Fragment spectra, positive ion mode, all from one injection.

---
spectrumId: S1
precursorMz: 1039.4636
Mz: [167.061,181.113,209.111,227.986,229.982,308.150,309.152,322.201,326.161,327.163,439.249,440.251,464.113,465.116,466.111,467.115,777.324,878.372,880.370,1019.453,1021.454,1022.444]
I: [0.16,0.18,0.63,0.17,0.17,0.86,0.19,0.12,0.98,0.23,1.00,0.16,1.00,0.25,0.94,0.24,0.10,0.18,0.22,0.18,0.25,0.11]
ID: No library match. No formula scored well. Losses from the precursor: H2O to 1021.454, HF to 1019.453. Observed at 3.4 min.

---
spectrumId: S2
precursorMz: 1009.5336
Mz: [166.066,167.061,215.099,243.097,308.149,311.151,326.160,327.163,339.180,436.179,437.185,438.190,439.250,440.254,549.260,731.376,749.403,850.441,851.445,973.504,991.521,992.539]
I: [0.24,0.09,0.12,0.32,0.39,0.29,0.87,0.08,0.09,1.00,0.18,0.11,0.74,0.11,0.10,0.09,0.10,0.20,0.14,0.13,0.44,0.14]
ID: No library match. No formula scored well. Losses from the precursor: H2O to 991.521, 2 H2O to 973.504. Observed at 3.0 min.

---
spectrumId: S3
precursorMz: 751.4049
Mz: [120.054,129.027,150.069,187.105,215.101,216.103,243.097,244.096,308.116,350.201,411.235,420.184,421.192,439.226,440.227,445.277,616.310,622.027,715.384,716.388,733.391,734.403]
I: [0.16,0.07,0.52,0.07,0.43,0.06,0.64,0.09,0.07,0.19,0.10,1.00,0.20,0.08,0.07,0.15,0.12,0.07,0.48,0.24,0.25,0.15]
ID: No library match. Ranked ion formulas (unconfirmed): C45H53F2N4O4+, score 0.81; C38H59N2O13+, score 0.12. The first would be C45H52F2N4O4 as [M+H]+. Under C45H53F2N4O4+: peaks explained: 733.391 C45H51F2N4O3+, 715.384 C45H49F2N4O2+, 243.097 C16H13F2+, 187.105 C9H13F2N2+, 129.027 C5H3F2N2+, 120.054 C6H6N3+. Losses from the precursor: H2O to 733.391, 2 H2O to 715.384. Observed at 1.2 min.

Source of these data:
Organism or sample type: Cyanobacteria
MS platform: maXis
This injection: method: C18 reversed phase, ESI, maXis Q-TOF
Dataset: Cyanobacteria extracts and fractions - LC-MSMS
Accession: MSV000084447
